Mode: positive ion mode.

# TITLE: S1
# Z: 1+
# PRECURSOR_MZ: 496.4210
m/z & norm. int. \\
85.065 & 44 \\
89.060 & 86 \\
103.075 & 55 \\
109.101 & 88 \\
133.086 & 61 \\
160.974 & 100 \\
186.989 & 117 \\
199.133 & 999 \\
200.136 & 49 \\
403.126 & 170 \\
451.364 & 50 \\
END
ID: [M+NH4]+ of C26H54O7; a weak lead is 3,6,9,12,15,18-Hexaoxadotriacontan-1-ol, CCCCCCCCCCCCCCOCCOCCOCCOCCOCCOCCO or something close to it. Class: Organooxygen compounds. A better scan would help confirm this. Confidence 0.50. It comes off at 11.0 min.
Annotated peaks: 451.364 C24H51O7+ | 199.133 C11H19O3+ | 109.101 C8H13+ | 103.075 C5H11O2+ | 85.065 C5H9O+
Ranked candidates for C26H54O7 [M+NH4]+: 3,6,9,12,15,18-Hexaoxadotriacontan-1-ol, CCCCCCCCCCCCCCOCCOCCOCCOCCOCCOCCO: 0.24 | other: 0.76

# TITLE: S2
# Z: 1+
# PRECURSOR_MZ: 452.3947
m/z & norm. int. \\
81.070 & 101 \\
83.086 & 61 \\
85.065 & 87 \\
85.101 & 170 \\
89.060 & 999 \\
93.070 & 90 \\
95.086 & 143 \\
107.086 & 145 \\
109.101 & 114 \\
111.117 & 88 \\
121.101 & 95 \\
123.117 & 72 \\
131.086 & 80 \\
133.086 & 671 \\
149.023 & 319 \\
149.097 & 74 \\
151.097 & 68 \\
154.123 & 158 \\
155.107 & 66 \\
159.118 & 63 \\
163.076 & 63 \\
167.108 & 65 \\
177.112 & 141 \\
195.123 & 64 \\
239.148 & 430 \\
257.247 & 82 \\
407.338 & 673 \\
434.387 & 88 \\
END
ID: [M+NH4]+ of C24H50O6; a weak lead is CCCCCCCCCCCCCCOCCOCCOCCOCCOCCO or something close to it. Class: Organooxygen compounds. Confidence 0.51. It comes off at 11.0 min.
Annotated peaks: 407.338 C22H47O6+ | 239.148 C10H23O6+ | 195.123 C8H19O5+ | 167.108 C10H15O2+ | 159.118 C12H15+ | 155.107 C9H15O2+ | 154.123 C9H16NO+ | 151.097 C6H15O4+ | 149.097 C10H13O+ | 131.086 C10H11+ | 123.117 C9H15+ | 121.101 C9H13+ | 111.117 C8H15+ | 109.101 C8H13+ | 107.086 C8H11+ | 95.086 C7H11+ | 93.070 C7H9+ | 85.101 C6H13+ | 85.065 C5H9O+ | 83.086 C6H11+ | 81.070 C6H9+
Ranked candidates for C24H50O6 [M+NH4]+: CCCCCCCCCCCCCCOCCOCCOCCOCCOCCO: 0.27 | other: 0.73

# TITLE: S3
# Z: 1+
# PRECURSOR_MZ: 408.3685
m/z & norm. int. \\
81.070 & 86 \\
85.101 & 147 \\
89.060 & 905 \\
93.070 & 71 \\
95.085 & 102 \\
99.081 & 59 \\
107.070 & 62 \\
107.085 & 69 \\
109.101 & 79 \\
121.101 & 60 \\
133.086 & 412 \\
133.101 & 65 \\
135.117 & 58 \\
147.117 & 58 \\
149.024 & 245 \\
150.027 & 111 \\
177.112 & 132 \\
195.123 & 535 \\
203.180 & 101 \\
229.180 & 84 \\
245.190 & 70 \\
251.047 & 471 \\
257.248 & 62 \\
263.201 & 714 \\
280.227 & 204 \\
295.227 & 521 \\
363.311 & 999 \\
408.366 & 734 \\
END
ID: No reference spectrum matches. Formula: undetermined. Mass differences fit C2H7N to 363.311. Small ions: 147.117 C11H15+, 135.117 C10H15+, 133.101 C10H13+, 133.086 C6H13O3+, 121.101 C9H13+, 109.101 C8H13+, 107.085 C8H11+, 107.070 C4H11O3+, 99.081 C6H11O+, 95.085 C7H11+, 93.070 C7H9+, 89.060 C4H9O2+, 85.101 C6H13+, 81.070 C6H9+. Commonly read as 133.086 (polyethylene glycol unit), 89.060 (polyethylene glycol unit), though other structures fit. It comes off at 11.0 min.

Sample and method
Source given for the study: environmental samples
Acquired on: Q Exactive
Preparation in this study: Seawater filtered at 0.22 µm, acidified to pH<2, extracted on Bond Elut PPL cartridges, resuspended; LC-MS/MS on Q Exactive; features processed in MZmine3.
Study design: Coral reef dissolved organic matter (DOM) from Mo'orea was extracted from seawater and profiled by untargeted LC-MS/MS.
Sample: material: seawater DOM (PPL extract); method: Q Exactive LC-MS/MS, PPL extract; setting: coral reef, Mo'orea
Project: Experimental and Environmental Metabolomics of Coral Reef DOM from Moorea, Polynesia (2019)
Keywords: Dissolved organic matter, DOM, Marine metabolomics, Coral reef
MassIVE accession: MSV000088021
